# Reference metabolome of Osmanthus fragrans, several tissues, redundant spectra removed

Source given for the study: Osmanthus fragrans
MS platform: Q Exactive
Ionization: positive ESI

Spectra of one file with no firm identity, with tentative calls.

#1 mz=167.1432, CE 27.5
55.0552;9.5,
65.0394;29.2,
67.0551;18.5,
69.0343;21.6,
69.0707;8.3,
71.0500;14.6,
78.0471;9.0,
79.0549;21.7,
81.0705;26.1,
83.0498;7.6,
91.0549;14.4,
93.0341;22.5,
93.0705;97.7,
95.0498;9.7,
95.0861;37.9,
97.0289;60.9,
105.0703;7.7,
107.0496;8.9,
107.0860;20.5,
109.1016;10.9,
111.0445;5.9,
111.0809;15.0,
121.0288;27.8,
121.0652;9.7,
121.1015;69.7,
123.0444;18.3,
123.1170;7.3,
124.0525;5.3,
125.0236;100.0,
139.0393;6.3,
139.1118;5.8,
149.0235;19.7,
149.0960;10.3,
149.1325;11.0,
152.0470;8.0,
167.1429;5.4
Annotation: Tentative composition C11H19O+. This spectrum alone may not be enough to confirm it. Estimated probability 0.82.
Peaks:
167.1429 precursor
149.1325 C11H17+ loss of H2O
139.1118 C9H15O+ loss of C2H4
123.1170 C9H15+ loss of C2H4O
121.1015 C9H13+ loss of C2H6O
111.0809 C7H11O+ loss of C4H8
109.1016 C8H13+ loss of C3H6O
107.0860 C8H11+ loss of C3H8O
105.0703 C8H9+ loss of C3H10O
95.0861 C7H11+ loss of C4H8O
95.0498 C6H7O+ loss of C5H12
93.0705 C7H9+ loss of C4H10O
91.0549 C7H7+ loss of C4H12O
83.0498 C5H7O+ loss of C6H12
81.0705 C6H9+ loss of C5H10O
79.0549 C6H7+ loss of C5H12O
71.0500 C4H7O+ loss of C7H12
69.0707 C5H9+ loss of C6H10O
69.0343 C4H5O+ loss of C7H14
67.0551 C5H7+
65.0394 C5H5+
55.0552 C4H7+
Structure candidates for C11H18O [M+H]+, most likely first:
2-(4-methylcyclohex-3-en-1-yl)but-3-en-2-ol, C=CC(C)(O)C1CC=C(C)CC1 (0.18)
Nopol, CC1(C)C2CC=C(CCO)C1C2 (0.03)
none of these (0.79)

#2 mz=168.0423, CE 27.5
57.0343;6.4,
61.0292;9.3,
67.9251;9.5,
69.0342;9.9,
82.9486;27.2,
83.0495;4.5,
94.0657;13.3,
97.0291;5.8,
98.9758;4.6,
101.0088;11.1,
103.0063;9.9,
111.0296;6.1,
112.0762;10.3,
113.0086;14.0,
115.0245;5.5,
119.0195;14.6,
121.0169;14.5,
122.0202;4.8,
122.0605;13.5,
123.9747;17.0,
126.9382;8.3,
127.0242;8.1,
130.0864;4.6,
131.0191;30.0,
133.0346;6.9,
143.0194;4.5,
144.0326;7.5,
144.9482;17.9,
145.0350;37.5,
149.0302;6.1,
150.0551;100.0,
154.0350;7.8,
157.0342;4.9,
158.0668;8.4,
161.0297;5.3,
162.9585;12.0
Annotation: Fragments with one fitting formula: 97.0291 C5H5O2+, 69.0342 C4H5O+. No formula scored well. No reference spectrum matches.

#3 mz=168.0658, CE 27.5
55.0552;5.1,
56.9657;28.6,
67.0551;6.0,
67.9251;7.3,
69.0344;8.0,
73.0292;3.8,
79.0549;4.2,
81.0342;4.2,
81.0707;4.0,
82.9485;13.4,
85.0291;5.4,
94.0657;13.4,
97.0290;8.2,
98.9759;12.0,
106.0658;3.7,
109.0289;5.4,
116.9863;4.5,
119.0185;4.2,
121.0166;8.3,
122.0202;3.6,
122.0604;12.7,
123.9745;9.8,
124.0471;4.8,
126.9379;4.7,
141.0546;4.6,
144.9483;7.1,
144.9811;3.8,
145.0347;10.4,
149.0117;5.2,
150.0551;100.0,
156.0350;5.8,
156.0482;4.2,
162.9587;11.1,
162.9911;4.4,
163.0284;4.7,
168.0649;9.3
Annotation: Ion C8H10NO3+, likely [M+H]+ of C8H9NO3; structure open. Estimated probability 0.78.
Peaks:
168.0649 precursor
150.0551 C8H8NO2+ loss of H2O
141.0546 C7H9O3+ loss of HCN
122.0604 C7H8NO+ loss of CH2O2
109.0289 C6H5O2+ loss of C2H5NO
97.0290 C5H5O2+ loss of C3H5NO
94.0657 C6H8N+ loss of C2H2O3
85.0291 C4H5O2+ loss of C4H5NO
81.0707 C6H9+ loss of C2HNO3
81.0342 C5H5O+ loss of C3H5NO2
79.0549 C6H7+ loss of C2H3NO3
69.0344 C4H5O+ loss of C4H5NO2
67.0551 C5H7+
55.0552 C4H7+
Structure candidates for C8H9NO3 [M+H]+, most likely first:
Pyridoxal, Cc1ncc(CO)c(C=O)c1O (0.26)
none of these (0.74)

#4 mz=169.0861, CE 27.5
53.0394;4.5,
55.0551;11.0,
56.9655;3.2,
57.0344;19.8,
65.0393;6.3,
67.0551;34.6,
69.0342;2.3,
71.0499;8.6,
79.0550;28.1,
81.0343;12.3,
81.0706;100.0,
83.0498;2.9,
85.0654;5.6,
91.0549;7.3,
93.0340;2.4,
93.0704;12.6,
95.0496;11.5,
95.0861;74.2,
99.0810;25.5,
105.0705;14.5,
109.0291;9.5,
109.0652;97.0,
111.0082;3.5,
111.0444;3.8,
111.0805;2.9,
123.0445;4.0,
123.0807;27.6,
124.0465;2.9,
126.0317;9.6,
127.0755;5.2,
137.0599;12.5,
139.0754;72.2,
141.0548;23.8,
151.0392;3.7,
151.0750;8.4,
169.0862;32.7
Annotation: Tentative composition C9H13O3+. This spectrum alone may not be enough to confirm it. Estimated probability 0.80.
Peaks:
169.0862 precursor
151.0750 C9H11O2+ loss of H2O
141.0548 C7H9O3+ loss of C2H4
139.0754 C8H11O2+ loss of CH2O
137.0599 C8H9O2+ loss of CH4O
127.0755 C7H11O2+ loss of C2H2O
123.0807 C8H11O+ loss of CH2O2
123.0445 C7H7O2+ loss of C2H6O
109.0652 C7H9O+ loss of C2H4O2
109.0291 C6H5O2+ loss of C3H8O
105.0705 C8H9+ loss of CH2O2 + H2O
99.0810 C6H11O+ loss of C3H2O2
95.0861 C7H11+ loss of C2H2O3
95.0496 C6H7O+ loss of C3H6O2
93.0704 C7H9+ loss of C2H4O3
91.0549 C7H7+ loss of C2H6O3
85.0654 C5H9O+ loss of C4H4O2
81.0706 C6H9+ loss of C3H4O3
81.0343 C5H5O+ loss of C4H8O2
79.0550 C6H7+ loss of C3H6O3
71.0499 C4H7O+ loss of C5H6O2
67.0551 C5H7+
65.0393 C5H5+
57.0344 C3H5O+
55.0551 C4H7+
53.0394 C4H5+

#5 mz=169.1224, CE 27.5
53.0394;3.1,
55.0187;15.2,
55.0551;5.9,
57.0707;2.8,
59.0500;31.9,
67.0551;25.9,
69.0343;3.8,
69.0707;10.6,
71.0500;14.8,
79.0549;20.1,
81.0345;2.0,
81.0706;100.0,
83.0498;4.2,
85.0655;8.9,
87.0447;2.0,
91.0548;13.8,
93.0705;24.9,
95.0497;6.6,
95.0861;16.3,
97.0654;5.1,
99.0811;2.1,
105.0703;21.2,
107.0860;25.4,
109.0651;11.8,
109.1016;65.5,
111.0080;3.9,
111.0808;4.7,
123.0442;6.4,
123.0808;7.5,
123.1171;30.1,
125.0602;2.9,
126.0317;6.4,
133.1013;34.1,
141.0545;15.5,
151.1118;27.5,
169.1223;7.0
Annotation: Ion C10H17O2+, likely [M+H]+ of C10H16O2; structure open. Estimated probability 0.88.
Peaks:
169.1223 precursor
151.1118 C10H15O+ loss of H2O
133.1013 C10H13+ loss of 2 H2O
123.1171 C9H15+ loss of CH2O2
123.0808 C8H11O+ loss of C2H6O
111.0808 C7H11O+ loss of C3H6O
109.1016 C8H13+ loss of C2H4O2
109.0651 C7H9O+ loss of C3H8O
107.0860 C8H11+ loss of C2H6O2
105.0703 C8H9+ loss of C2H8O2
97.0654 C6H9O+ loss of C4H8O
95.0861 C7H11+ loss of C3H6O2
95.0497 C6H7O+ loss of C4H10O
93.0705 C7H9+ loss of C3H8O2
91.0548 C7H7+ loss of C3H10O2
85.0655 C5H9O+ loss of C5H8O
83.0498 C5H7O+ loss of C5H10O
81.0706 C6H9+ loss of C4H8O2
79.0549 C6H7+ loss of C4H10O2
71.0500 C4H7O+ loss of C6H10O
69.0707 C5H9+
67.0551 C5H7+
59.0500 C3H7O+
55.0551 C4H7+
55.0187 C3H3O+
Structure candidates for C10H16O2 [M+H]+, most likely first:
Jasmine lactone, CCC=CCC1CCCC(=O)O1 (0.14)
UNII-X12NB2ST6R, CCC=CCCC1CCC(=O)O1 (0.04)
none of these (0.82)

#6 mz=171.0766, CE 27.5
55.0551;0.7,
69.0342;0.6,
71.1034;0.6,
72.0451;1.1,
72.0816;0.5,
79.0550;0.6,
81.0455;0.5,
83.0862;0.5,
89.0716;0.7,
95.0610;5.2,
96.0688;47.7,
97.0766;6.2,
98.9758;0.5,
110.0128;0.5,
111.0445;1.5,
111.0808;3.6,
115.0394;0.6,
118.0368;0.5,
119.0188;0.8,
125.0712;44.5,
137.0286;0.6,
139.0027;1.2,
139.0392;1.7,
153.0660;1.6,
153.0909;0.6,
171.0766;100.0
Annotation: Tentatively 1-methyl-5-imidazolelactic acid, Cn1cncc1CC(O)C(=O)O (C7H10N2O3, [M+H]+). Class: Azoles. Estimated probability 0.62.
Peaks:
171.0766 precursor
125.0712 C6H9N2O+ loss of CH2O2
97.0766 C5H9N2+ loss of C2H2O3
95.0610 C5H7N2+ loss of C2H4O3
Structure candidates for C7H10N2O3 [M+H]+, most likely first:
1-methyl-5-imidazolelactic acid, Cn1cncc1CC(O)C(=O)O (0.62)
2-hydroxy-3-(1-methylimidazol-4-yl)propanoic acid, Cn1cnc(CC(O)C(=O)O)c1 (0.07)
none of these (0.31)

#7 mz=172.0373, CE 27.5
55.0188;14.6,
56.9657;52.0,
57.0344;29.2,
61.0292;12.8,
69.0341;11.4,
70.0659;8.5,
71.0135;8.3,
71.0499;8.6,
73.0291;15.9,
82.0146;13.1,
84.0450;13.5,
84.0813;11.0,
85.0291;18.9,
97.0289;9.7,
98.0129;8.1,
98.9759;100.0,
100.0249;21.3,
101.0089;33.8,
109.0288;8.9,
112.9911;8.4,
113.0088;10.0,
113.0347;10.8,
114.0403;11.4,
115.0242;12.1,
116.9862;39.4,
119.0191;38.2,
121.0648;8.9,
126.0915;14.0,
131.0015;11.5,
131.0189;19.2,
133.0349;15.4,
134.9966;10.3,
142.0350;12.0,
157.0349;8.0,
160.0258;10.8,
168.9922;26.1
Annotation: Fragments with one fitting formula: 113.0347 C4H5N2O2+, 109.0288 C6H5O2+, 97.0289 C5H5O2+, 84.0450 C4H6NO+, 73.0291 C3H5O2+, 69.0341 C4H5O+. No formula scored well. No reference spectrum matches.

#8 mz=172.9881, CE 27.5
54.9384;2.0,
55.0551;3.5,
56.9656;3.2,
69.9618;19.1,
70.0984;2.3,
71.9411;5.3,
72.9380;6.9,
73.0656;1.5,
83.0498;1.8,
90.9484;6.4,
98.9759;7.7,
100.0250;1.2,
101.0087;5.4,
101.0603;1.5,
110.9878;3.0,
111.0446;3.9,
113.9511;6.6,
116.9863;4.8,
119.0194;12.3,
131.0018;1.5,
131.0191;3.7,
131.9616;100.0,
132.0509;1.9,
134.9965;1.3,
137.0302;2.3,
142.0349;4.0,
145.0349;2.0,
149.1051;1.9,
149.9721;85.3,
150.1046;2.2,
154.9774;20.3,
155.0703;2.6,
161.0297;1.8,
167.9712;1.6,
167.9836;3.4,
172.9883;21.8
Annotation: Likely inorganic or metal-containing ion. Estimated probability 0.80.

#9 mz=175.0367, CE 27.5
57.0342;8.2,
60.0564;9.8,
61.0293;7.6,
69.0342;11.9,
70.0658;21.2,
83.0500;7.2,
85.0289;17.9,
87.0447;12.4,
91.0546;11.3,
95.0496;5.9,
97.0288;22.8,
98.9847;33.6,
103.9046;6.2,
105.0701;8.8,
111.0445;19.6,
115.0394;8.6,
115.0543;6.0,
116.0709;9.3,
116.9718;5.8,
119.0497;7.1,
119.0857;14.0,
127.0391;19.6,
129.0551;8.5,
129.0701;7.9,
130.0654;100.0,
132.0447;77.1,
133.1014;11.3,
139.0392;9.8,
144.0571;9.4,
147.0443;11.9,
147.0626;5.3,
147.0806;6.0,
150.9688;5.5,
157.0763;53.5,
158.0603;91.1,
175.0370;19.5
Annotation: Fragments with one fitting formula: 139.0392 C7H7O3+, 127.0391 C6H7O3+, 111.0445 C6H7O2+, 97.0288 C5H5O2+, 95.0496 C6H7O+, 91.0546 C7H7+, 87.0447 C4H7O2+, 85.0289 C4H5O2+, 69.0342 C4H5O+. No formula scored well. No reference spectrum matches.

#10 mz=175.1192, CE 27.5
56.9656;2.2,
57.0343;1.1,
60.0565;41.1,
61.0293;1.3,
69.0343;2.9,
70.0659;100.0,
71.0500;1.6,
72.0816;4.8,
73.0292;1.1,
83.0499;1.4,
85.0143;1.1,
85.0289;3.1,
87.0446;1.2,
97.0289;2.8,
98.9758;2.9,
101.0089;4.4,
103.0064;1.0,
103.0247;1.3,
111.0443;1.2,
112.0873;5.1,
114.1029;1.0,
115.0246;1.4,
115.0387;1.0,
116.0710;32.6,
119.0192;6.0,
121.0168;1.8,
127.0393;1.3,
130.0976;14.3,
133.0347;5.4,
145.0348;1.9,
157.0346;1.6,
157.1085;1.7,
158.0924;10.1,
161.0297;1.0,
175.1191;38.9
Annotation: Likely Arginine, NC(N)=NCCCC(N)C(=O)O (C6H14N4O2, [M+H]+). Class: Carboxylic acids and derivatives. Estimated probability 0.85.
Peaks:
175.1191 precursor
158.0924 C6H12N3O2+ loss of NH3
130.0976 C5H12N3O+ loss of CH3NO
116.0710 C5H10NO2+ from *CCCC(N)C(=O)O
112.0873 C5H10N3+ loss of CH5NO2
72.0816 C4H10N+
70.0659 C4H8N+
Structure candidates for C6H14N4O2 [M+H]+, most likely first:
Arginine, NC(N)=NCCCC(N)C(=O)O (0.85)
none of these (0.15)

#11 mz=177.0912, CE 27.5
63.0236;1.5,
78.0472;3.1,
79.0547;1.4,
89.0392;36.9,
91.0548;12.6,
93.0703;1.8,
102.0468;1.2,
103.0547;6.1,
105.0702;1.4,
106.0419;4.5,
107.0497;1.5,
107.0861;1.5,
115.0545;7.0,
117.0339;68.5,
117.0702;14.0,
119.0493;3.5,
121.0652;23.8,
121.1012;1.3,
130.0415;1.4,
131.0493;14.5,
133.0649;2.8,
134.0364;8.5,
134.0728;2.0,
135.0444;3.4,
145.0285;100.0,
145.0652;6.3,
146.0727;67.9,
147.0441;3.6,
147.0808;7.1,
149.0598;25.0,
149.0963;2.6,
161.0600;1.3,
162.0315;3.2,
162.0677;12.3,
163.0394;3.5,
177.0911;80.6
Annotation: Ion formula C11H13O2+; adduct and structure open. Estimated probability 1.00.
Peaks:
177.0911 precursor
162.0677 C10H10O2+•
149.0598 C9H9O2+ loss of C2H4
147.0808 C10H11O+ loss of CH2O
146.0727 C10H10O+•
145.0652 C10H9O+ loss of CH4O
131.0493 C9H7O+ loss of C2H6O
121.0652 C8H9O+ loss of C3H4O
117.0702 C9H9+ loss of C2H4O2
117.0339 C8H5O+ loss of C3H8O
115.0545 C9H7+ loss of C2H6O2
103.0547 C8H7+ loss of C3H6O2
91.0548 C7H7+ loss of C4H6O2
89.0392 C7H5+ loss of C4H8O2
Structure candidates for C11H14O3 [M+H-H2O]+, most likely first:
Methoxyeugenol, C=CCc1cc(OC)c(O)c(OC)c1 (0.11)
none of these (0.89)

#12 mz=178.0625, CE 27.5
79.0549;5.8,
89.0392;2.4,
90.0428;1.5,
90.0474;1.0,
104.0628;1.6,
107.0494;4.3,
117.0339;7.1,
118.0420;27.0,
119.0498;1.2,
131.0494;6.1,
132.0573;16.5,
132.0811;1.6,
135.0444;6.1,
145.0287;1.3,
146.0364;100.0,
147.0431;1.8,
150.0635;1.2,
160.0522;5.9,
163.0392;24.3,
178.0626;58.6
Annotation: Likely calcium adduct ion: CaC4H14N2O3+. Estimated probability 0.66.

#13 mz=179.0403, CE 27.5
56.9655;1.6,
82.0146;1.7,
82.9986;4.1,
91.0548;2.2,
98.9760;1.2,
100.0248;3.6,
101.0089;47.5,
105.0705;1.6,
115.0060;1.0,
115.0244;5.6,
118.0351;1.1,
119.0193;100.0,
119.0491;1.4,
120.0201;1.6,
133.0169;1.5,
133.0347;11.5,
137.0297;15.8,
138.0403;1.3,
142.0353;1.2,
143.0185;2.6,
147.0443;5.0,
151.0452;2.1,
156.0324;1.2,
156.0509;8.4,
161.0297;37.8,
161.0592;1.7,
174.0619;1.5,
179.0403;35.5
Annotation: Precursor loses H2O to 161.0297, C2H2O to 137.0297, CH2O2 to 133.0347, C2H4O2 to 119.0193. No formula scored well. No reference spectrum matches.

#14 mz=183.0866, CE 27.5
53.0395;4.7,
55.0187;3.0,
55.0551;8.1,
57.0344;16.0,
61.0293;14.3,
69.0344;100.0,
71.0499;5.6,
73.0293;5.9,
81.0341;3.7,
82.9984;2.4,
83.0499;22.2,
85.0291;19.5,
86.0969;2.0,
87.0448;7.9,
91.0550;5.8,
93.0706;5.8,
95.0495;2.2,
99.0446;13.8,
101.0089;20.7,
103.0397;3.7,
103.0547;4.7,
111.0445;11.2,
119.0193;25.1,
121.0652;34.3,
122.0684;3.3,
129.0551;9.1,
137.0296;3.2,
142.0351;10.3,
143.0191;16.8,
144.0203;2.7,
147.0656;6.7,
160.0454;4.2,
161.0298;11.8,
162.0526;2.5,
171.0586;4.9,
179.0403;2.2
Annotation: [M+H]+ of C6H14O6; probably Mannitol, OCC(O)C(O)C(O)C(O)CO or a near isomer. Estimated probability 0.83.
Peaks:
147.0656 C6H11O4+ loss of 2 H2O
129.0551 C6H9O3+ loss of 3 H2O
111.0445 C6H7O2+ loss of H8O4
99.0446 C5H7O2+ loss of CH8O4
87.0448 C4H7O2+ loss of C2H8O4
85.0291 C4H5O2+ loss of C2H10O4
83.0499 C5H7O+
73.0293 C3H5O2+
71.0499 C4H7O+
69.0344 C4H5O+
61.0293 C2H5O2+
57.0344 C3H5O+
55.0551 C4H7+
53.0395 C4H5+
Structure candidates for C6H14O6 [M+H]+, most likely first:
Mannitol, OCC(O)C(O)C(O)C(O)CO (0.83)
none of these (0.17)

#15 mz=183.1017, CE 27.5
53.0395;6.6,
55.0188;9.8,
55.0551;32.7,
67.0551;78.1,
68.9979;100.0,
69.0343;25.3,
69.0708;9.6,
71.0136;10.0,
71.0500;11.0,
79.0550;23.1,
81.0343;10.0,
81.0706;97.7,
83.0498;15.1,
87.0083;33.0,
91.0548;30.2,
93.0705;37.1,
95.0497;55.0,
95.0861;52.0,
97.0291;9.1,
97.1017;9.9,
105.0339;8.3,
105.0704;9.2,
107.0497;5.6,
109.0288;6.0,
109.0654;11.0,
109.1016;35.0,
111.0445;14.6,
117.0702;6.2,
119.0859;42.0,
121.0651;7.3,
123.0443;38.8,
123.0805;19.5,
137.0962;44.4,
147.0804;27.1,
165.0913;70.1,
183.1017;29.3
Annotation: Ion C10H15O3+, likely [M+H]+ of C10H14O3; structure open. Estimated probability 0.72.
Peaks:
183.1017 precursor
165.0913 C10H13O2+ loss of H2O
147.0804 C10H11O+ loss of 2 H2O
137.0962 C9H13O+ loss of CH2O2
123.0805 C8H11O+ loss of C2H4O2
123.0443 C7H7O2+ loss of C3H8O
121.0651 C8H9O+ loss of C2H6O2
119.0859 C9H11+ loss of CH2O2 + H2O
117.0702 C9H9+ loss of CH6O3
111.0445 C6H7O2+ loss of C4H8O
109.1016 C8H13+ loss of C2H2O3
109.0654 C7H9O+ loss of C3H6O2
109.0288 C6H5O2+ loss of C4H10O
107.0497 C7H7O+ loss of C3H8O2
105.0704 C8H9+ loss of C2H6O3
105.0339 C7H5O+ loss of C3H10O2
97.1017 C7H13+ loss of C3H2O3
97.0291 C5H5O2+ loss of C5H10O
95.0861 C7H11+ loss of C3H4O3
95.0497 C6H7O+ loss of C4H8O2
93.0705 C7H9+ loss of C3H6O3
91.0548 C7H7+ loss of C3H8O3
87.0083 C3H3O3+ loss of C7H12
83.0498 C5H7O+
81.0706 C6H9+
81.0343 C5H5O+
79.0550 C6H7+
71.0500 C4H7O+
71.0136 C3H3O2+
69.0708 C5H9+
69.0343 C4H5O+
68.9979 C3HO2+
67.0551 C5H7+
55.0551 C4H7+
55.0188 C3H3O+
53.0395 C4H5+

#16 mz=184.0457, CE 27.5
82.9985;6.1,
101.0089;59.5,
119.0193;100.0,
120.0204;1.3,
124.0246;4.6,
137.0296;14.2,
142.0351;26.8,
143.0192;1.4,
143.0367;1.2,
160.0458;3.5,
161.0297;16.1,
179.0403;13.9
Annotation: Likely magnesium adduct ion: MgC6H10NO4+. Estimated probability 0.63.
